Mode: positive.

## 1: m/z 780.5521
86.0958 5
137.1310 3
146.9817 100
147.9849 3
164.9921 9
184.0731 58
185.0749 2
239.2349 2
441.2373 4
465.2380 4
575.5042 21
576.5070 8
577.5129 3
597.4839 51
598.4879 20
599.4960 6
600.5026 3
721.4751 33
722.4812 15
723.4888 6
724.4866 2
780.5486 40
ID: A weak lead: PC 34:2, C42H80NO8P, [M+Na]+. RT = 5.1 min.
Peak assignments: 780.5486 C42H80NNaO8P+ precursor; 723.4888 C39H73NaO8P+ loss of C3H7N; 721.4751 C39H71NaO8P+ loss of C3H9N; 599.4960 C37H68NaO4+; 575.5042 C40H65NO+•; 164.9921 C2H7NaO5P+; 146.9817 C2H5NaO4P+; 86.0958 C5H12N+

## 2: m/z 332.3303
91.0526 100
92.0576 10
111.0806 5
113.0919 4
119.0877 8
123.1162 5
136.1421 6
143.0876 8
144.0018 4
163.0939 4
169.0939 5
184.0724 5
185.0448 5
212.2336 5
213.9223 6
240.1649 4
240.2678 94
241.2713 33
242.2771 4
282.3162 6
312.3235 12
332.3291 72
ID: Ion formula C23H42N+; adduct and structure open. This scan alone may not settle the call. RT = 4.2 min

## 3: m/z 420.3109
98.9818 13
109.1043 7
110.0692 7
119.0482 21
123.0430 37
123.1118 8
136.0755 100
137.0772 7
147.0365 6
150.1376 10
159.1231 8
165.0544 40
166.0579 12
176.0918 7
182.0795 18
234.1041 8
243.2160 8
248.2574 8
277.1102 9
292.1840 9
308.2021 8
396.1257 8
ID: Likely Tyr-C16:0, CCCCCCCCCCCCCCCC(=O)NC(Cc1ccc(O)cc1)C(=O)O or a close isomer (C25H41NO4, [M+H]+). Likely class: Carboxylic acids and derivatives. RT = 4.9 min.
Peak assignments: 182.0795 C9H12NO3+; 176.0918 C7H14NO4+; 165.0544 C9H9O3+; 136.0755 C8H10NO+; 123.0430 C7H7O2+; 119.0482 C8H7O+
Chance of each structure for C25H41NO4 [M+H]+: Tyr-C16:0, CCCCCCCCCCCCCCCC(=O)NC(Cc1ccc(O)cc1)C(=O)O: 31%; not listed: 69%

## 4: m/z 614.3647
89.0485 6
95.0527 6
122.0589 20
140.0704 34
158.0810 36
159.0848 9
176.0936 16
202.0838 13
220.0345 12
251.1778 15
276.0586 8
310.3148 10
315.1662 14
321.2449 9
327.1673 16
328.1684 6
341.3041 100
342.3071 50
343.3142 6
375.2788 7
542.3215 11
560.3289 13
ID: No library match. Formula: undetermined. Low-mass fragments fit 158.0810 C7H12NO3+, 140.0704 C7H10NO2+. RT = 4.0 min

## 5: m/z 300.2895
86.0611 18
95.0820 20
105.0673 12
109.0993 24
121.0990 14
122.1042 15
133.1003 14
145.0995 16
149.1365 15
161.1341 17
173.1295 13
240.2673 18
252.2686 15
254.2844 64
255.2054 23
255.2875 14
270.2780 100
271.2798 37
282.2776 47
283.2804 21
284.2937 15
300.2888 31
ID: Ion formula C18H38NO2+; adduct and structure open. RT = 3.7 min

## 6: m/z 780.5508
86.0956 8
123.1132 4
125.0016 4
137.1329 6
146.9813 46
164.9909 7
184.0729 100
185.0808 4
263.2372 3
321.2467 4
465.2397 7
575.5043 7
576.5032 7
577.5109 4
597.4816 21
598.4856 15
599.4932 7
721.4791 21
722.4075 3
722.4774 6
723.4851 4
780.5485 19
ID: Best ion formula, uncertain: C42H80NNaO8P+. Likely class: Glycerophospholipids. RT = 4.6 min.
Peak assignments: 780.5485 C42H80NNaO8P+ precursor; 185.0808 C9H13O4+; 164.9909 C2H7NaO5P+; 146.9813 C2H5NaO4P+; 86.0956 C5H12N+

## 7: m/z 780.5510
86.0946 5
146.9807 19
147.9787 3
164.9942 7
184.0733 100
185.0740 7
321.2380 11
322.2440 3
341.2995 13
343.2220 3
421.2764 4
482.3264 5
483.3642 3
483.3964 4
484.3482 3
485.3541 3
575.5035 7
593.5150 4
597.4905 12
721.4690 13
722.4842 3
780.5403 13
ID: C44H79NO8P+; most likely C44H78NO8P as [M+H]+. No structure assigned. Likely class: Glycerophospholipids. RT = 4.7 min.
Peak assignments: 184.0733 C5H15NO4P+; 164.9942 C4H6O5P+

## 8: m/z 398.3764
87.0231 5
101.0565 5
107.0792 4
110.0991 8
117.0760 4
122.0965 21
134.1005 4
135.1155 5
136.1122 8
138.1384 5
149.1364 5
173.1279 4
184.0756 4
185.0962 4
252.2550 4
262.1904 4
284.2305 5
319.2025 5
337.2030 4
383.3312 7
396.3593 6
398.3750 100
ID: Best ion formula, uncertain: C28H48N+. This scan alone may not settle the call. RT = 5.2 min

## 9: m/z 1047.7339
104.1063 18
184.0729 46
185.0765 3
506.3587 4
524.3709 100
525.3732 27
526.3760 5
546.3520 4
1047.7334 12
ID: Ion formula C52H109N2O14P2+; adduct and structure open. Some main peaks are unassigned, so the spectrum may be mixed. RT = 4.2 min

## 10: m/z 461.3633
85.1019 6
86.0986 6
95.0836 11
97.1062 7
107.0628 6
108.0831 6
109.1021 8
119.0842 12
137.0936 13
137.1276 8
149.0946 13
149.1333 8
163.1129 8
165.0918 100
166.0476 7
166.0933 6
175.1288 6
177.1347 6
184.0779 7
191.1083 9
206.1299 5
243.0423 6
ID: Best ion formula, uncertain: C29H49O4+. This scan alone may not settle the call. RT = 4.6 min

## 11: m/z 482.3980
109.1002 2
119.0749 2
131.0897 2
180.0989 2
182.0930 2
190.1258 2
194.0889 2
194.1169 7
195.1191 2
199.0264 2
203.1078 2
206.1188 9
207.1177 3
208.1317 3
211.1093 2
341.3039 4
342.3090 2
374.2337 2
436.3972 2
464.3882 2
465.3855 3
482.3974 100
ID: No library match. Formula: undetermined. Low-mass fragments fit 109.1002 C8H13+. RT = 5.3 min

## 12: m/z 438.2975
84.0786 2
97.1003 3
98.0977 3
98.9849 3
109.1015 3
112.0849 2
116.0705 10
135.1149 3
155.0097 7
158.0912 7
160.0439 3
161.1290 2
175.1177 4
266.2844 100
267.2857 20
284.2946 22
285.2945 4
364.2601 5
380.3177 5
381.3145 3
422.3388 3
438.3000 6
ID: Ion formula C21H45NO6P+; adduct and structure open. This scan alone may not settle the call. RT = 3.7 min

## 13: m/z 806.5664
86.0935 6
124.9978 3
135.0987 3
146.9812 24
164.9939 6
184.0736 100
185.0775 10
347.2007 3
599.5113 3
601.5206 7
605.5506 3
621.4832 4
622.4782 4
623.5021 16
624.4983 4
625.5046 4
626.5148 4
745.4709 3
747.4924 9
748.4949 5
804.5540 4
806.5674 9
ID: Ion formula C46H81NO8P+; adduct and structure open. RT = 5.1 min

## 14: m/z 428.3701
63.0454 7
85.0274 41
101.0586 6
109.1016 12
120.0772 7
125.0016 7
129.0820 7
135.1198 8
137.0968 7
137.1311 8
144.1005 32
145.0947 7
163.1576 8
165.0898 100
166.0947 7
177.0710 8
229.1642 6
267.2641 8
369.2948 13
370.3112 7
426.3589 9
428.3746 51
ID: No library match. Formula: undetermined. Losses from the precursor: C3H9N to 369.2948. Low-mass fragments fit 85.0274 C4H5O2+. RT = 4.6 min

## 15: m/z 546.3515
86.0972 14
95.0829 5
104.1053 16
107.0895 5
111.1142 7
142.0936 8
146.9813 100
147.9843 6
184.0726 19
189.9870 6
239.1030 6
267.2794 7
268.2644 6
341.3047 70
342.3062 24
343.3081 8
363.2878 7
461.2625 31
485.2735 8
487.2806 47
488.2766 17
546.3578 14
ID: Probably LPC 18:0, C26H54NO7P, as [M+Na]+. RT = 4.1 min.
Peak assignments: 461.2625 C21H43NaO7P+ loss of C5H11N; 363.2878 C23H39O3+; 341.3047 C21H41O3+; 189.9870 C3H6NNaO5P+; 146.9813 C2H5NaO4P+

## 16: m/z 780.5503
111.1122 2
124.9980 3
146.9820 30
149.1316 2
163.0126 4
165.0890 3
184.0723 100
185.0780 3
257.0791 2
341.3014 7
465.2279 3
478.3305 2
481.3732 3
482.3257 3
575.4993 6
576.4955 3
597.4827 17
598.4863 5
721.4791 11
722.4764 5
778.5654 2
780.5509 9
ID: Best ion formula, uncertain: C42H80NNaO8P+. Likely class: Glycerophospholipids. RT = 4.6 min.
Peak assignments: 780.5509 C42H80NNaO8P+ precursor; 146.9820 C2H5NaO4P+

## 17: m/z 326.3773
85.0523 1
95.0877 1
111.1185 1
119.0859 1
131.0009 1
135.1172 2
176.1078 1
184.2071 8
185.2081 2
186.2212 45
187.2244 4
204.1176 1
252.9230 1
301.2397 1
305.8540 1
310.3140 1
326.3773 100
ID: Tentatively Didecyl-dimethylammonium, CCCCCCCCCC[N+](C)(C)CCCCCCCCCC or a related isomer (C22H48N, [M]+). Likely class: Organonitrogen compounds. RT = 4.6 min.
Peak assignments: 326.3773 C22H48N+ precursor; 186.2212 C12H28N+
Chance of each structure for C22H48N [M]+: Didecyl-dimethylammonium, CCCCCCCCCC[N+](C)(C)CCCCCCCCCC: 58%; not listed: 42%

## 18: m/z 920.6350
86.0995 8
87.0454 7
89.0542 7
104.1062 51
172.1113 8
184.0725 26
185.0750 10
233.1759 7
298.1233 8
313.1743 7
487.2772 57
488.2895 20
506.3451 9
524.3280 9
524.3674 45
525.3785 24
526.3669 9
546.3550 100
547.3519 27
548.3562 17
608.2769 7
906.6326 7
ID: Best ion formula, uncertain: C52H91NO10P+. Likely class: Glycerophospholipids. RT = 4.4 min.
Peak assignments: 548.3562 C31H50NO7+; 547.3519 C32H52O5P+; 546.3550 C28H53NO7P+; 524.3674 C26H55NO7P+; 506.3451 C29H48NO6+; 488.2895 C28H43NO4P+; 184.0725 C5H15NO4P+; 172.1113 C12H14N+; 104.1062 C5H14NO+

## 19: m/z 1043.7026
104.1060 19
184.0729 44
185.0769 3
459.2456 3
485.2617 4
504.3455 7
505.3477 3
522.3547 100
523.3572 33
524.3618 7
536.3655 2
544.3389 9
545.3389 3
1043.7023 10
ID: Ion formula C52H105N2O14P2+; adduct and structure open. Some main peaks are unassigned, so the spectrum may be mixed. RT = 3.8 min

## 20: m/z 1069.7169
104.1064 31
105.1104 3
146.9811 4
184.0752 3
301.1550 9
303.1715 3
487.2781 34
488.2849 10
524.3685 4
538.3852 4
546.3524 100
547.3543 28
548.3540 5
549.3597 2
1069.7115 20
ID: Ion formula C52H108N2NaO14P2+; adduct and structure open. Some main peaks are unassigned, so the spectrum may be mixed. RT = 4.3 min

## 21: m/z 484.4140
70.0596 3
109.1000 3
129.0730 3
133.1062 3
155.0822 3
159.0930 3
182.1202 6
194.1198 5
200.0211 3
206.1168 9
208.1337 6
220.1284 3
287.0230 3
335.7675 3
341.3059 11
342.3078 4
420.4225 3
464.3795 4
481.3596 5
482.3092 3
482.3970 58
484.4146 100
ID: Best ion formula, uncertain: C32H54NO2+. RT = 5.1 min

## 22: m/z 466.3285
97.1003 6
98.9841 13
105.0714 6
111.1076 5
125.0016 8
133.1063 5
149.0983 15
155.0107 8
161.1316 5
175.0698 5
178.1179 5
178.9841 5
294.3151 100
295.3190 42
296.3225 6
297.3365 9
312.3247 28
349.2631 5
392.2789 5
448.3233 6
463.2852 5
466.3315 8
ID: Probably LPE O-18:1, C23H48NO6P, as [M+H]+. This scan alone may not settle the call. RT = 4.3 min.
Peak assignments: 466.3315 C23H49NO6P+ precursor; 312.3247 C20H42NO+; 294.3151 C20H40N+; 161.1316 C12H17+; 155.0107 C3H8O5P+; 98.9841 H4O4P+; 97.1003 C7H13+

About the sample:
Sample origin: Mus musculus
MS platform: impact
Sample: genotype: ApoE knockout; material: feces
Dataset: ApoE-Knockout Mice Hypoxia Antibiotics
